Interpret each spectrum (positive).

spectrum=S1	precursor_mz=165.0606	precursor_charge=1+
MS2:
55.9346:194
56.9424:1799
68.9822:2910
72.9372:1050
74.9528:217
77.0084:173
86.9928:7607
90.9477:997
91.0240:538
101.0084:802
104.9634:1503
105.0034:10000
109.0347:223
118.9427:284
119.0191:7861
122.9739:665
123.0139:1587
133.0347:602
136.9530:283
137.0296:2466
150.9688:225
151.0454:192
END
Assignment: Reads as magnesium adduct ion (MgC4H13O5+). tR 701 s. CE 60.

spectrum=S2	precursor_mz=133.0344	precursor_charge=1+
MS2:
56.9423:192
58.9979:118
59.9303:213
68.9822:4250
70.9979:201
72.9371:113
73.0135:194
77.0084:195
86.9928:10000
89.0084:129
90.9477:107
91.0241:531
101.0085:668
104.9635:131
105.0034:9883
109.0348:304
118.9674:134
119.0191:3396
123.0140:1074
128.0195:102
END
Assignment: Reads as magnesium adduct ion (MgC3H9O4+). tR 700 s. CE 60.

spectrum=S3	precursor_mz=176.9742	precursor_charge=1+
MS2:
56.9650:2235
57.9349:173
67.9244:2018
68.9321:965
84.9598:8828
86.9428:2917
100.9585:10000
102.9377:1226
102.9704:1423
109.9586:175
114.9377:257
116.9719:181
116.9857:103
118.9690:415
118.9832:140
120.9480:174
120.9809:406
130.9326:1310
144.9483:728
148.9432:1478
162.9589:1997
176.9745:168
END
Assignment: Reads as inorganic or metal-containing ion. tR 700 s. CE 60.

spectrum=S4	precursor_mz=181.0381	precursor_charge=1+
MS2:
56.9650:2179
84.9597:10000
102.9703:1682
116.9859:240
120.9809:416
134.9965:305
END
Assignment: Reads as inorganic or metal-containing ion. tR 702 s. CE 60.

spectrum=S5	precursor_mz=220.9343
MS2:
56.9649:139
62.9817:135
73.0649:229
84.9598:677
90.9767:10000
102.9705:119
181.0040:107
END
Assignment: Reads as inorganic or metal-containing ion. tR 696 s. CE 60.

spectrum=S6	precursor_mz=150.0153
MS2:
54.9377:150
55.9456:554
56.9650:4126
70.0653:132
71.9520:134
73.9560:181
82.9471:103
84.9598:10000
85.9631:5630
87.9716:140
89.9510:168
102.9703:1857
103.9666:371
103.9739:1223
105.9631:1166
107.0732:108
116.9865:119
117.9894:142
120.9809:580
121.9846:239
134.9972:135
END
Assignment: Reads as inorganic or metal-containing ion. The spectrum may be mixed. tR 700 s. CE 60.

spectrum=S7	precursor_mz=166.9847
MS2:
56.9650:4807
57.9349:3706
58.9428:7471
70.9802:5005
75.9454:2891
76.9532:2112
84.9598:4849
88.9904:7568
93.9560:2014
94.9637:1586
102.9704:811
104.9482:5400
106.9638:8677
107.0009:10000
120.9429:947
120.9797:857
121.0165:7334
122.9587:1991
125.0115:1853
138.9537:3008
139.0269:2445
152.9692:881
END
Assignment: Reads as inorganic or metal-containing ion. The spectrum may be mixed. tR 697 s. CE 60.

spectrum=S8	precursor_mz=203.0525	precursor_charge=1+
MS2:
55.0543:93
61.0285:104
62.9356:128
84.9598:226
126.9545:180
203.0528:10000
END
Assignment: Reads as inorganic or metal-containing ion. This scan alone may not settle the call. tR 697 s. CE 60.

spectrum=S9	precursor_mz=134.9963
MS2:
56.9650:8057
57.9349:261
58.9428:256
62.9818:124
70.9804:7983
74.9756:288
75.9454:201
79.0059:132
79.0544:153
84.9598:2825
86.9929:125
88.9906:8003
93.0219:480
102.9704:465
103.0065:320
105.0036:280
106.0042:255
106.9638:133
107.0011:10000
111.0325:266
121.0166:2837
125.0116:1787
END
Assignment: Reads as calcium adduct ion (CaC2H7O4+). The spectrum may be mixed. tR 701 s. CE 60.

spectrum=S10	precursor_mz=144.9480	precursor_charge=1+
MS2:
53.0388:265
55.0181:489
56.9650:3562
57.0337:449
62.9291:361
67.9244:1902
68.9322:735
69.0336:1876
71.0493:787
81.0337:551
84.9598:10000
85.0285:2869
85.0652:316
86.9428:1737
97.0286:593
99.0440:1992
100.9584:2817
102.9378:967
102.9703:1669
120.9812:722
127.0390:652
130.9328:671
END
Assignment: Reads as inorganic or metal-containing ion. The spectrum may be mixed. tR 700 s. CE 60.

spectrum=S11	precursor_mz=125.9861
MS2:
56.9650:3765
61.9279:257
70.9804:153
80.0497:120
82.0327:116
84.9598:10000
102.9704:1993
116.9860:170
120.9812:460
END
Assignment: Reads as calcium adduct ion (CaC3H4NO2+). tR 698 s. CE 60.

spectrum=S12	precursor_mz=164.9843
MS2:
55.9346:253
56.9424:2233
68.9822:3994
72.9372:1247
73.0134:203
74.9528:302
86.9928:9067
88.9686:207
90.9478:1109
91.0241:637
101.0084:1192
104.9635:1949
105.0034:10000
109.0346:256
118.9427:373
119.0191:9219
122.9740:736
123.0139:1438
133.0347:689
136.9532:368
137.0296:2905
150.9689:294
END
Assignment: Reads as inorganic or metal-containing ion. The spectrum may be mixed. tR 701 s. CE 60.

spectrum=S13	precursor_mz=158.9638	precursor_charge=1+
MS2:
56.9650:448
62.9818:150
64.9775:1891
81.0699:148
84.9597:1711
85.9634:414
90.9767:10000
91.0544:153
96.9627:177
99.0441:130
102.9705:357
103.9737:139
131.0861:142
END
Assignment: Reads as inorganic or metal-containing ion. tR 701 s. CE 60.

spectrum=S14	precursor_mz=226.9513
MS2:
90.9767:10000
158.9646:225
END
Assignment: Reads as salt cluster ion (C3H3O6Na4+). tR 697 s. CE 60.

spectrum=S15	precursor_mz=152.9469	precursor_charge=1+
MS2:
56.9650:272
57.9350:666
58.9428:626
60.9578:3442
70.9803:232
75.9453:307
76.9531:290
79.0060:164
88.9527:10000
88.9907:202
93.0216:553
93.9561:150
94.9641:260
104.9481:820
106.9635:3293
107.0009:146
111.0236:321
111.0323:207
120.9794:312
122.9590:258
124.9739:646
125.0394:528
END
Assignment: Reads as inorganic or metal-containing ion. The spectrum may be mixed. tR 699 s. CE 60.

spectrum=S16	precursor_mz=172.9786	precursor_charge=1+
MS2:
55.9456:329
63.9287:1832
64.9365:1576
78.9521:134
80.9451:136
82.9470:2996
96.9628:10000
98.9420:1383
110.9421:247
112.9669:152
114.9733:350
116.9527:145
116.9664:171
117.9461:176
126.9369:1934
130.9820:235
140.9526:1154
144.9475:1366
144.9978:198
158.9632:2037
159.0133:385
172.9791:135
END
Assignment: Reads as inorganic or metal-containing ion. tR 698 s. CE 60.

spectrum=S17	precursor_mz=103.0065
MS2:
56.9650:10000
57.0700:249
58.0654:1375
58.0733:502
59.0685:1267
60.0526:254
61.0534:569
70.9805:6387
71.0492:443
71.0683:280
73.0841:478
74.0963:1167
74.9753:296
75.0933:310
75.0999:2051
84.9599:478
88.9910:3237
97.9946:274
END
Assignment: Reads as calcium adduct ion (CaC2H7O2+). tR 698 s. CE 60.

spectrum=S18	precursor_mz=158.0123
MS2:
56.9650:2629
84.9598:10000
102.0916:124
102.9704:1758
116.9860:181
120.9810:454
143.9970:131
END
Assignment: Reads as calcium adduct ion (CaC4H8NO3+). tR 696 s. CE 60.

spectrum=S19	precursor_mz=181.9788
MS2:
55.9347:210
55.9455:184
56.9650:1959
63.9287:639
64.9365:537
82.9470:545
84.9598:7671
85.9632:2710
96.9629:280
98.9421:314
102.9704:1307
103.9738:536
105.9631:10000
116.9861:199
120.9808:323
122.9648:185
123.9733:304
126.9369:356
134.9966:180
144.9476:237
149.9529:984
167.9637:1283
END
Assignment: Reads as inorganic or metal-containing ion. tR 699 s. CE 60.

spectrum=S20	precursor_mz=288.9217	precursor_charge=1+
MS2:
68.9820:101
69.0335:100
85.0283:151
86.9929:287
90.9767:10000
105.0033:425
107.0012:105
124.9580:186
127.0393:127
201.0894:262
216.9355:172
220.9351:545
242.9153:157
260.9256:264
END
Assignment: Reads as inorganic or metal-containing ion. tR 697 s. CE 60.

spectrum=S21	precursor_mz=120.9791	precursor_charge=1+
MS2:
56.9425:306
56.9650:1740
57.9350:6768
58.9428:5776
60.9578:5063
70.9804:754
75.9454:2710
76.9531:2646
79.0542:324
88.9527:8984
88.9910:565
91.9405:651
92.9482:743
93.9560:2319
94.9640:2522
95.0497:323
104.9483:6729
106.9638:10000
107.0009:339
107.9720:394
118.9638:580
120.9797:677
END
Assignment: Reads as inorganic or metal-containing ion. tR 697 s. CE 60.

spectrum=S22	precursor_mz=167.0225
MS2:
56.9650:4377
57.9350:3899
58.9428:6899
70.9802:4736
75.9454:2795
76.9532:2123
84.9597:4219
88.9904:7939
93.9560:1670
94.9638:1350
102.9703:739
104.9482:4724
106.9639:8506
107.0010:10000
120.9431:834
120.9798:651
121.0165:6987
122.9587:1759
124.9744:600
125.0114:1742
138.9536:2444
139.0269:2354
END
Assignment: Reads as inorganic or metal-containing ion. The spectrum may be mixed. tR 700 s. CE 60.

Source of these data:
Species: Cormus domestica
Acquired on: Thermo Q Exactive Orbitrap
Material: fruit
Extract: ethanol:water 4:1
Time: T1 (harvest ripening stage 1)
Method: positive mode, data-dependent top5 MS2
Sample metadata: chromatography: Reversed phase; ACQUITY UPLC BEH C18 (100 x 2.1mm,1.7um)
Project: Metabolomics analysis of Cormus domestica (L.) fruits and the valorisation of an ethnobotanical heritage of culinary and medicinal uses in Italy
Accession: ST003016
